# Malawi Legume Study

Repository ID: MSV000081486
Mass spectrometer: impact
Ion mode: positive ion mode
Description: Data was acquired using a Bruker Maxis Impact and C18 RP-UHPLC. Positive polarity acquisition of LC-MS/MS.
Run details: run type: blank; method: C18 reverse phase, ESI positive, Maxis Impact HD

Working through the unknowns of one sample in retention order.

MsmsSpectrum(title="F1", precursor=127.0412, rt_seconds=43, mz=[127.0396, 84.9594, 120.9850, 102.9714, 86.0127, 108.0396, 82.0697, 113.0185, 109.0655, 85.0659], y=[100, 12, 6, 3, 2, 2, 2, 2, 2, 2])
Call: No confident match or formula.

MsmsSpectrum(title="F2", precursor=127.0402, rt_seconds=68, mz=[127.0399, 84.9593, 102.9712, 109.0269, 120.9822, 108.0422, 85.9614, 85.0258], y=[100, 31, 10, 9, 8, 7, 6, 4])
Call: Ion formula probably C6H7O3+. This scan alone may not settle the call.

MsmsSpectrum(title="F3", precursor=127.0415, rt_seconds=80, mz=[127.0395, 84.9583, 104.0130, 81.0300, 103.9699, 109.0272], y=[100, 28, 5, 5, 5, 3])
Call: Reads as inorganic or metal-containing ion. This scan alone may not settle the call. Estimated probability 0.53.

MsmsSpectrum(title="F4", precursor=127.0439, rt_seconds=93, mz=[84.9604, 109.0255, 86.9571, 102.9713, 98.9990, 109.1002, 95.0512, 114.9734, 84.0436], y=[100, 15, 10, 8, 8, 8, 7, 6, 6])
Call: Reads as inorganic or metal-containing ion. Estimated probability 0.80.

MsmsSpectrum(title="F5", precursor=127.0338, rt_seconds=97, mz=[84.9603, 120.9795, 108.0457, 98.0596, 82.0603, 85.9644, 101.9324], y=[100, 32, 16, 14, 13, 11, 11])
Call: Reads as inorganic or metal-containing ion. Estimated probability 0.80.

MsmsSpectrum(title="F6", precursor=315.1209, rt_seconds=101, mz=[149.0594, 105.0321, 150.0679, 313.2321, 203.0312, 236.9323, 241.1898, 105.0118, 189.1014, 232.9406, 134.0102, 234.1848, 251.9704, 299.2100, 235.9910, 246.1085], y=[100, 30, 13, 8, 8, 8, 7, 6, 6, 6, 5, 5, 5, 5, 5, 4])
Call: [M+H]+ of C18H18O5, probably Diethylene glycol dibenzoate, O=C(OCCOCCOC(=O)c1ccccc1)c1ccccc1. This scan alone may not settle the call. Estimated probability 0.78.
Chance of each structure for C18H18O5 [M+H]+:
- Diethylene glycol dibenzoate, O=C(OCCOCCOC(=O)c1ccccc1)c1ccccc1: 0.78
- not listed: 0.22

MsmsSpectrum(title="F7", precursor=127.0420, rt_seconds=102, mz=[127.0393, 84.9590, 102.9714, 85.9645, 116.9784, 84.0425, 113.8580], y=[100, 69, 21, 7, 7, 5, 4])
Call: Reads as inorganic or metal-containing ion. Estimated probability 0.80.

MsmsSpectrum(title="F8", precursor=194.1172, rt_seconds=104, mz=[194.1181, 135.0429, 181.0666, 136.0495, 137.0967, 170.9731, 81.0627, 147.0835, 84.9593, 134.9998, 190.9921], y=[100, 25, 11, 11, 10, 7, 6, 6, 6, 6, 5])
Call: Ion formula probably C11H16NO2+.

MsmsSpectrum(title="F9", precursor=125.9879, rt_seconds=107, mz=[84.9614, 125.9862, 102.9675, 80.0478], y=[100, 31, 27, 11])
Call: Reads as inorganic or metal-containing ion. Estimated probability 0.80.

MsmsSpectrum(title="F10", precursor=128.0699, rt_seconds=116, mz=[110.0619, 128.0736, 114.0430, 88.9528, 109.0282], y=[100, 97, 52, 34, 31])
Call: Ion formula probably C6H10NO2+. This scan alone may not settle the call.

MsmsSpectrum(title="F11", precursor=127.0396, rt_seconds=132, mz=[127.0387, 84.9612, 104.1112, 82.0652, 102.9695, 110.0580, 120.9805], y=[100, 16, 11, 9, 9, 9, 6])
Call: Ion formula probably C6H7O3+. This scan alone may not settle the call.

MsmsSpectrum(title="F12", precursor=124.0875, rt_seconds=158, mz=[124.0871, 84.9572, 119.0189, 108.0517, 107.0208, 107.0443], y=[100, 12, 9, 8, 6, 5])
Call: Ion formula probably C6H10N3+.

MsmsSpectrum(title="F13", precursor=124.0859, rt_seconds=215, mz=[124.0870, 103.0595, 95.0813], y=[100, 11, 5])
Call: Ion formula probably C6H10N3+. This scan alone may not settle the call.

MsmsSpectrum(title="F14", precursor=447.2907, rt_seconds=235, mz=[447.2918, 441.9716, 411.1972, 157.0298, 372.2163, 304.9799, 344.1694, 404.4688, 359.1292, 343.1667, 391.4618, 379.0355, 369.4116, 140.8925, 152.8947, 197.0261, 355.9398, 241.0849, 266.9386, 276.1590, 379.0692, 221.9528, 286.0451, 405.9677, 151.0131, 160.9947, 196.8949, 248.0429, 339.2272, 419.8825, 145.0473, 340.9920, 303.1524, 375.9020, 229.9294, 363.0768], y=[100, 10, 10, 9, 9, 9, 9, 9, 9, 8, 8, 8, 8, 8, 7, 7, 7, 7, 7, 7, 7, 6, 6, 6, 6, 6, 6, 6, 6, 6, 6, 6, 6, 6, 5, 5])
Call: Ion formula probably C21H44NaO8+. This ion alone may not settle the call.

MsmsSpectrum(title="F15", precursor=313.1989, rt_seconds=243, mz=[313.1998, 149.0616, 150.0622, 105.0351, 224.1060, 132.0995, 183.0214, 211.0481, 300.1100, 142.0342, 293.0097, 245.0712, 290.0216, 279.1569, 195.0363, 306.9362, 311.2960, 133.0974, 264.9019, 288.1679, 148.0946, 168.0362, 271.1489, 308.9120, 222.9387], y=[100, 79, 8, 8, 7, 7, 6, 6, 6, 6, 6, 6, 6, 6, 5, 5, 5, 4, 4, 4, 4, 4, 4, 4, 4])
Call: Ion formula probably C17H29O5+. This scan alone may not settle the call.

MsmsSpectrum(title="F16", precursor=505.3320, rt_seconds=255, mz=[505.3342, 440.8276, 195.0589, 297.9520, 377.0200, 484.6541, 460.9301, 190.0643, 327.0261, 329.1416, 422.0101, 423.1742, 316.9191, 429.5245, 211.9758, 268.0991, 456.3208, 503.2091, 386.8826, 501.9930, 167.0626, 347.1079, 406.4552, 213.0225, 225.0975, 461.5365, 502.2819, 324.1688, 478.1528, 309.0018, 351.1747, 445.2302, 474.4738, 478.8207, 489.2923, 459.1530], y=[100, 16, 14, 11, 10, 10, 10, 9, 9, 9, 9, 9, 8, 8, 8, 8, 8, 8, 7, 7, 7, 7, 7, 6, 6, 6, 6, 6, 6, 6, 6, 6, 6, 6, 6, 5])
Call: Ion formula probably C24H50NaO9+. This ion alone may not settle the call.
